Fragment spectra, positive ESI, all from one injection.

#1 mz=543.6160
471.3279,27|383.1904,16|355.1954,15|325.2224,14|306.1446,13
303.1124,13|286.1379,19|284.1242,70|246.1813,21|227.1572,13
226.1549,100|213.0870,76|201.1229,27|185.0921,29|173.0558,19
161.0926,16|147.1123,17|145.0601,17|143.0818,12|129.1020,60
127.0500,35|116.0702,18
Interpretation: Small ions: 147.1123 C6H15N2O2+, 145.0601 C5H9N2O3+, 116.0702 C5H10NO2+. Formula: undetermined. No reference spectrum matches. Eluted at 209 s.

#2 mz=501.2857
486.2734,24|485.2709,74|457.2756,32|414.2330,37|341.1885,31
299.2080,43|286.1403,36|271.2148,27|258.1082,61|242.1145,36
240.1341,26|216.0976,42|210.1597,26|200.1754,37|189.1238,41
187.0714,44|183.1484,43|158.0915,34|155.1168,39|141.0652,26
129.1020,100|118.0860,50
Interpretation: Small ions: 158.0915 C6H12N3O2+, 141.0652 C6H9N2O2+, 118.0860 C5H12NO2+. Formula: undetermined. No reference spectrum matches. Eluted at 213 s.

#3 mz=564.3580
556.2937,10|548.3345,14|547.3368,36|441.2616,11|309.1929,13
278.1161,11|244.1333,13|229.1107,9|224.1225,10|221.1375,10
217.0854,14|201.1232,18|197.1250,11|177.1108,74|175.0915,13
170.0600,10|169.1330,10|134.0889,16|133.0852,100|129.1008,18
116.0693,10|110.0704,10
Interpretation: Likely dodecaethylene glycol, OCCOCCOCCOCCOCCOCCOCCOCCOCCOCCOCCOCCO (C24H50O13, [M+NH4]+). Class: Organooxygen compounds. Eluted at 229 s.
Peaks: m/z 133.0852 C6H13O3+ from *CCOCCOCCO; m/z 170.0600 C11H8NO+; m/z 177.1108 C8H17O4+ from *CCOCCOCCOCCO; m/z 217.0854 C13H13O3+; m/z 221.1375 C10H21O5+ from *CCOCCOCCOCCOCCO; m/z 244.1333 C15H18NO2+; m/z 309.1929 C17H27NO4+•
Chance of each structure for C24H50O13 [M+NH4]+: dodecaethylene glycol, OCCOCCOCCOCCOCCOCCOCCOCCOCCOCCOCCOCCO 81%; something else 19%

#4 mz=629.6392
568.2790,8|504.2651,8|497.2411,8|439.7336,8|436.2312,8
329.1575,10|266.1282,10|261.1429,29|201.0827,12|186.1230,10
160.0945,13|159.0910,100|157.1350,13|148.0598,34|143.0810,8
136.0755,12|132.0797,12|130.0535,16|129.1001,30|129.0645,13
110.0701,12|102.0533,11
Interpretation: Small ions: 159.0910 C10H11N2+, 143.0810 C6H11N2O2+, 132.0797 C9H10N+. Formula: undetermined. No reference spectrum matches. Eluted at 230 s.

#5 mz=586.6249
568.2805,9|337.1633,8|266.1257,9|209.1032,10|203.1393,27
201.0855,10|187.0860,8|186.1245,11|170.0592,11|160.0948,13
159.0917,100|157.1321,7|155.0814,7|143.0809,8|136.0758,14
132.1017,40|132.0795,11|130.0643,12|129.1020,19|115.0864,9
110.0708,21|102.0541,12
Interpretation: Small ions: 143.0809 C6H11N2O2+, 136.0758 C8H10NO+, 130.0643 C9H8N+, 115.0864 C5H11N2O+, 102.0541 C4H8NO2+. Formula: undetermined. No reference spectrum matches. Eluted at 232 s.

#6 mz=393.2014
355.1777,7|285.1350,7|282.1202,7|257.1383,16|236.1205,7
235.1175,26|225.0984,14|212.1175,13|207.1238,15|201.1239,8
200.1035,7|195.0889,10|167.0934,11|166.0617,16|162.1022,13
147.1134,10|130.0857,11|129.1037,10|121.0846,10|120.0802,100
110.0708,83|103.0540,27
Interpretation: Small ions: 120.0802 C8H10N+, 103.0540 C8H7+. Formula: undetermined. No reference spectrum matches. Eluted at 233 s.

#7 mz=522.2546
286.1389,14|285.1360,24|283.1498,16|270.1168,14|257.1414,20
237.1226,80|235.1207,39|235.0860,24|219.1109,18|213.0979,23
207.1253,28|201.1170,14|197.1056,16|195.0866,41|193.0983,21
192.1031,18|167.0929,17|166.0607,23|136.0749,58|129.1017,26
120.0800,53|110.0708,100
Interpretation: Small ions: 120.0800 C8H10N+. Formula: undetermined. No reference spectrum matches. Eluted at 234 s.

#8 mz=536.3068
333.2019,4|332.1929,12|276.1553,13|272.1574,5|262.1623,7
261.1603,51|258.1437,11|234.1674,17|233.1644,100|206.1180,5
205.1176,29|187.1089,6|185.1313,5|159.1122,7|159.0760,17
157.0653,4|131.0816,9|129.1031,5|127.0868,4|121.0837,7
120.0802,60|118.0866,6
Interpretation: Ion C26H42N5O7+, likely [M+H]+ of C26H41N5O7; structure open. Class: Carboxylic acids and derivatives. Eluted at 237 s.
Peaks: m/z 118.0866 C5H12NO2+; m/z 120.0802 C8H10N+; m/z 131.0816 C5H11N2O2+; m/z 157.0653 C11H9O+; m/z 159.0760 C6H11N2O3+; m/z 159.1122 C7H15N2O2+; m/z 185.1313 C14H17+; m/z 205.1176 C8H17N2O4+; m/z 233.1644 C14H21N2O+; m/z 258.1437 C11H20N3O4+; m/z 261.1603 C15H21N2O2+; m/z 272.1574 C7H22N5O6+; m/z 276.1553 C11H22N3O5+; m/z 332.1929 C13H26N5O5+; m/z 333.2019 C15H29N2O6+

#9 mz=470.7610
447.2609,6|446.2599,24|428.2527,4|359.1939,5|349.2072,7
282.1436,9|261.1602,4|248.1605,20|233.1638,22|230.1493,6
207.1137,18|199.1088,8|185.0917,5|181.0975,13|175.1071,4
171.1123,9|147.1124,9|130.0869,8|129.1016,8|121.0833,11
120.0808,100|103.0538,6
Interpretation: Small ions: 120.0808 C8H10N+, 103.0538 C8H7+. Formula: undetermined. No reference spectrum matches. Eluted at 251 s.

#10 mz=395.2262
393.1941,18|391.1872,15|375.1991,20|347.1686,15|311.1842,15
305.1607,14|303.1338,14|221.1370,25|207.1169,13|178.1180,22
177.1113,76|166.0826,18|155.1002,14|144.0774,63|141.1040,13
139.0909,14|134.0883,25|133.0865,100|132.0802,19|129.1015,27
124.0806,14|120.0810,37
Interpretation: Small ions: 133.0865 C6H13O3+, 132.0802 C9H10N+, 120.0810 C8H10N+. Formula: undetermined. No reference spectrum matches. Eluted at 261 s.

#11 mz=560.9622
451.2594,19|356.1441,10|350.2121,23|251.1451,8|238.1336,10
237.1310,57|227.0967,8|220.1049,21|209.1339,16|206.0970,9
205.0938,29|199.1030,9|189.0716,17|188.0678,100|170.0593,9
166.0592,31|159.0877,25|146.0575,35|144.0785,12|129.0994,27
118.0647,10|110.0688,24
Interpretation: Small ions: 118.0647 C8H8N+. Formula: undetermined. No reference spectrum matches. Eluted at 273 s.

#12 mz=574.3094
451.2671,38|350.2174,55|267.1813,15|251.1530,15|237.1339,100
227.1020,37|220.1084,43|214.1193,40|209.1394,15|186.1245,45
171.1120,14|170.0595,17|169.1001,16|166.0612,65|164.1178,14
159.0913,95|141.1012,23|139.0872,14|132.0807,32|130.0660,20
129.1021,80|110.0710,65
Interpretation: Small ions: 169.1001 C13H13+, 159.0913 C10H11N2+, 139.0872 C7H11N2O+, 132.0807 C9H10N+, 129.1021 C6H13N2O+. Formula: undetermined. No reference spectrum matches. Eluted at 282 s.

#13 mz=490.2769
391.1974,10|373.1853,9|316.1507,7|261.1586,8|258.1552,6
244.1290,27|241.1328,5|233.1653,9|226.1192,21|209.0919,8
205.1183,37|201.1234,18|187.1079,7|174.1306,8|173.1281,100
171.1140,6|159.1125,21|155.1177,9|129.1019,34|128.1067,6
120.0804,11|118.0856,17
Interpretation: Small ions: 155.1177 C8H15N2O+, 120.0804 C8H10N+, 118.0856 C5H12NO2+. Formula: undetermined. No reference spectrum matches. Eluted at 283 s.

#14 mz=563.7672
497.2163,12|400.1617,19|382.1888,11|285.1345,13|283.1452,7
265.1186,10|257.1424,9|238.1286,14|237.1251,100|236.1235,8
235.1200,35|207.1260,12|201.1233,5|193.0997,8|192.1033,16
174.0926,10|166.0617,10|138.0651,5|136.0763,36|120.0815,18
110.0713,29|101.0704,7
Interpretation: Small ions: 138.0651 C6H8N3O+, 101.0704 C4H9N2O+. Formula: undetermined. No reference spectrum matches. Eluted at 286 s.

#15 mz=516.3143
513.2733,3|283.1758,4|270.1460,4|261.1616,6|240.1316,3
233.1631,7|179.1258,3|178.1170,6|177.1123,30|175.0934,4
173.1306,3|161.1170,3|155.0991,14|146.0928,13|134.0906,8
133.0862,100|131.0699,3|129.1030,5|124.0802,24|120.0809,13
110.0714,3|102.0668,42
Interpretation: Small ions: 133.0862 C6H13O3+, 120.0809 C8H10N+. Formula: undetermined. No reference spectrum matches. Eluted at 288 s.

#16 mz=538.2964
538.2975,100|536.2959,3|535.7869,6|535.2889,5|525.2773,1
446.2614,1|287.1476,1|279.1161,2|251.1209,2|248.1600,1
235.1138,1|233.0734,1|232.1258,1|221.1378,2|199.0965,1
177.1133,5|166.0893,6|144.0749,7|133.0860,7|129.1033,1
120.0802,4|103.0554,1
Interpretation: Small ions: 133.0860 C6H13O3+, 120.0802 C8H10N+. Formula: undetermined. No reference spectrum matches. Eluted at 289 s.

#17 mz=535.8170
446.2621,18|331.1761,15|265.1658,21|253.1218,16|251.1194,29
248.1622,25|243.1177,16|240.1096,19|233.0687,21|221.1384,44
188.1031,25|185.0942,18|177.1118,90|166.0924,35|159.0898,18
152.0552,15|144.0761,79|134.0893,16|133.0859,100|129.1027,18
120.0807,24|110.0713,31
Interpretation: Small ions: 133.0859 C6H13O3+, 129.1027 C6H13N2O+, 120.0807 C8H10N+. Formula: undetermined. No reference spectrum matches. Eluted at 289 s.

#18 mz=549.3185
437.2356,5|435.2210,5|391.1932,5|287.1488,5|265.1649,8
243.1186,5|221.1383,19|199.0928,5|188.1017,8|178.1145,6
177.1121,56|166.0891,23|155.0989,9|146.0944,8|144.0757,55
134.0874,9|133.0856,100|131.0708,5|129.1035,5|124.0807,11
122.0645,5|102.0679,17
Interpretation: Small ions: 144.0757 C5H10N3O2+, 131.0708 C6H11O3+. Formula: undetermined. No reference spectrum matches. Eluted at 291 s.

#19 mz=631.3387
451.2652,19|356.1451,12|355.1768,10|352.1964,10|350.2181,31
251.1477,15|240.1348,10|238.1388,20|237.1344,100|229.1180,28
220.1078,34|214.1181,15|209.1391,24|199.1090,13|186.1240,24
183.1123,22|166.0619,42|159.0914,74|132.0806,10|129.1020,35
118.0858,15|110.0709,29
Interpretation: Small ions: 159.0914 C10H11N2+, 132.0806 C9H10N+, 118.0858 C5H12NO2+. Formula: undetermined. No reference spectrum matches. Eluted at 293 s.

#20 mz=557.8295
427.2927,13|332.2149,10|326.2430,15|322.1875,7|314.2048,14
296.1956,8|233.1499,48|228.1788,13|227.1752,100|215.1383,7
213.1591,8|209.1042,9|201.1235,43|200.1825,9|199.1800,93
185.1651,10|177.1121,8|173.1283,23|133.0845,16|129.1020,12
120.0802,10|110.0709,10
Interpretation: Small ions: 120.0802 C8H10N+. Formula: undetermined. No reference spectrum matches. Eluted at 294 s.

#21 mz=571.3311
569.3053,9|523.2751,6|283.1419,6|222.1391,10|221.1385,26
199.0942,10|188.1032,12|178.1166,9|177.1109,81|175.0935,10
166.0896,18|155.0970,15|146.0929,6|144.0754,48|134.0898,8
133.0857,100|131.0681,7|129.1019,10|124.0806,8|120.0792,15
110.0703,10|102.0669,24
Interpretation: Small ions: 144.0754 C5H10N3O2+, 110.0703 C5H8N3+. Formula: undetermined. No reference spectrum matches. Eluted at 296 s.

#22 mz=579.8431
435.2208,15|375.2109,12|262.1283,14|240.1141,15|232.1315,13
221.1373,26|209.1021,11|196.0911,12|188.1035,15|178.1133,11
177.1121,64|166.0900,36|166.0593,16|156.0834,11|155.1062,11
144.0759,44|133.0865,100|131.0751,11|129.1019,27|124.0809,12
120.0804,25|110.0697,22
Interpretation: Small ions: 144.0759 C5H10N3O2+, 133.0865 C6H13O3+, 120.0804 C8H10N+. Formula: undetermined. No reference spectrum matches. Eluted at 296 s.

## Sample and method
Organism or sample type: Homo sapiens
MS platform: maXis
Material: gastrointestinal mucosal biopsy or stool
Method: aqueous extract, maXis
Dataset: Human dataset
Accession: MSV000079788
